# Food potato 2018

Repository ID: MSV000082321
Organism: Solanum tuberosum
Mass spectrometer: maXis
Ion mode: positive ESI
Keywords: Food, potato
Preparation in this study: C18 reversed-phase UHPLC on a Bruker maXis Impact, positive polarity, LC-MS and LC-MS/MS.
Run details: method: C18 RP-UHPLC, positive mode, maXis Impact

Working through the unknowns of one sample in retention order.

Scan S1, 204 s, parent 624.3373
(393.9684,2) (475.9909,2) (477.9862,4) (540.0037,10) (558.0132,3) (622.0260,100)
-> Best ion formula, uncertain: C32H50NO11+. The call may need more than this one scan. Much of the strong signal is not assigned to this ion.

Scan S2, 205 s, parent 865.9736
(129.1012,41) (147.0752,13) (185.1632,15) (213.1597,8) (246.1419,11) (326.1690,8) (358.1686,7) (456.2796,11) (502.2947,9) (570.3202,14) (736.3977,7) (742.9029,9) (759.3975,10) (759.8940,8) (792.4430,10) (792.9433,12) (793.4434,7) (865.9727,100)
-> Small ions: 147.0752 C5H11N2O3+. No formula scored well. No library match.

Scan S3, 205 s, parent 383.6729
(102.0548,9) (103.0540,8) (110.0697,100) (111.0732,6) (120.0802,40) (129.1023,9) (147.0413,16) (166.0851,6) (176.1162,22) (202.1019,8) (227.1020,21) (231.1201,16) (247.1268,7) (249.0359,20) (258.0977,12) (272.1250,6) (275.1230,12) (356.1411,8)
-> Small ions: 120.0802 C8H10N+, 103.0540 C8H7+, 102.0548 C4H8NO2+. No formula scored well. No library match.

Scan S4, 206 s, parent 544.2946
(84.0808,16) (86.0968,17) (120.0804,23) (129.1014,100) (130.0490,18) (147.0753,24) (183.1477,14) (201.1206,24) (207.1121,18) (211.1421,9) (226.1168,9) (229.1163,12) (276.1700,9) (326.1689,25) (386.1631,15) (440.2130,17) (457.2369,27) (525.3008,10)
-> Small ions: 147.0753 C5H11N2O3+, 120.0804 C8H10N+, 86.0968 C5H12N+, 84.0808 C5H10N+. No formula scored well. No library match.

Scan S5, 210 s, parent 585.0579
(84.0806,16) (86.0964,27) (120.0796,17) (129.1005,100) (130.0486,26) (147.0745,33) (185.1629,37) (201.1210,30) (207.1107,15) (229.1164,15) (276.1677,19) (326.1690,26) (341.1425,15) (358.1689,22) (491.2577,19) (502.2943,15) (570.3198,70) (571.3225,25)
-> Small ions: 86.0964 C5H12N+, 84.0806 C5H10N+. No formula scored well. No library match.

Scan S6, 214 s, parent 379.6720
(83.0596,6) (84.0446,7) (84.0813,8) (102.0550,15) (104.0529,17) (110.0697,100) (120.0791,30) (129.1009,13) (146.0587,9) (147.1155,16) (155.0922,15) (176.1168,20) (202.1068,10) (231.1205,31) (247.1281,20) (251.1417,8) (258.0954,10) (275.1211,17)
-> Small ions: 102.0550 C4H8NO2+, 84.0813 C5H10N+, 84.0446 C4H6NO+. No formula scored well. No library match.

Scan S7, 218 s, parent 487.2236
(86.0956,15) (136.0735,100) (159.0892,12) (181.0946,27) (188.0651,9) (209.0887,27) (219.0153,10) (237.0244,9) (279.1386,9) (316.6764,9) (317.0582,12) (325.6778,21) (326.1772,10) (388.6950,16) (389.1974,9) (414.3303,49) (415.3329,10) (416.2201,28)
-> Small ions: 86.0956 C5H12N+. No formula scored well. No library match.

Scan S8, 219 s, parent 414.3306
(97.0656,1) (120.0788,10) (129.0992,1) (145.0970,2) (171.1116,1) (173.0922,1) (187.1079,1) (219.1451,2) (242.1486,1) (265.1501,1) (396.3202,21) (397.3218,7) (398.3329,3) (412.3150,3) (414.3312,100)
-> Losses from the precursor: H2O to 396.3202. Small ions: 97.0656 C6H9O+. No formula scored well. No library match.

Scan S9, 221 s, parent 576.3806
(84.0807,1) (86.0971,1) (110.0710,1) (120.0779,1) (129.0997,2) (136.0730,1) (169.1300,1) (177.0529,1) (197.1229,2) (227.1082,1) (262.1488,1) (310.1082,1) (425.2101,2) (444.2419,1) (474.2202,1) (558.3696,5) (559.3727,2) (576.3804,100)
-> Losses from the precursor: H2O to 558.3696. Small ions: 86.0971 C5H12N+, 84.0807 C5H10N+. No formula scored well. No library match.

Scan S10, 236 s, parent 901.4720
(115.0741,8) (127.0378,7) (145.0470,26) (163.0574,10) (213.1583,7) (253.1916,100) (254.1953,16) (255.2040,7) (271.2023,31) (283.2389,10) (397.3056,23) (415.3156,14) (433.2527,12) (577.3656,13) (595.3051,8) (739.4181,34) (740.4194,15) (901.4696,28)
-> Losses from the precursor: C6H10O5 to 739.4181, C12H20O10 to 577.3656. No formula scored well. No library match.

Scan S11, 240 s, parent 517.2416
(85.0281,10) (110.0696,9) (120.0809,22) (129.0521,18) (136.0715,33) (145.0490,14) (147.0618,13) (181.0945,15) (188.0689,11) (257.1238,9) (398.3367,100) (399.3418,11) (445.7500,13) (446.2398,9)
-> Small ions: 120.0809 C8H10N+, 85.0281 C4H5O2+. No formula scored well. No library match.

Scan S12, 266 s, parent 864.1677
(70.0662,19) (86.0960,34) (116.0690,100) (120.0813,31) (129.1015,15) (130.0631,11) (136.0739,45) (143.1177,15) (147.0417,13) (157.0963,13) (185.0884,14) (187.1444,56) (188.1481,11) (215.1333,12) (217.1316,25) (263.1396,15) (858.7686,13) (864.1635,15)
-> Small ions: 120.0813 C8H10N+, 116.0690 C5H10NO2+, 86.0960 C5H12N+, 70.0662 C4H8N+. No formula scored well. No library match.

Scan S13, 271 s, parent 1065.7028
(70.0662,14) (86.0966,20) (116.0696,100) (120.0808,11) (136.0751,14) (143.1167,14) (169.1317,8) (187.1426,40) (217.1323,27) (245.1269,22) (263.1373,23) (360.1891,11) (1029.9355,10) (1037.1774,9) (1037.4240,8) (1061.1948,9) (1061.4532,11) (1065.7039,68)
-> Small ions: 120.0808 C8H10N+, 116.0696 C5H10NO2+, 86.0966 C5H12N+, 70.0662 C4H8N+. No formula scored well. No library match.

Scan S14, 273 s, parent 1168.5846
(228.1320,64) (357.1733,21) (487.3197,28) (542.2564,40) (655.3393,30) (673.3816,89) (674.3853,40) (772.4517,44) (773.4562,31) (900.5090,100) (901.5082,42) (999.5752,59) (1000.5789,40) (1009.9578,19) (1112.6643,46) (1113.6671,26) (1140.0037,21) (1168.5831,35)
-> No formula scored well. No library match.
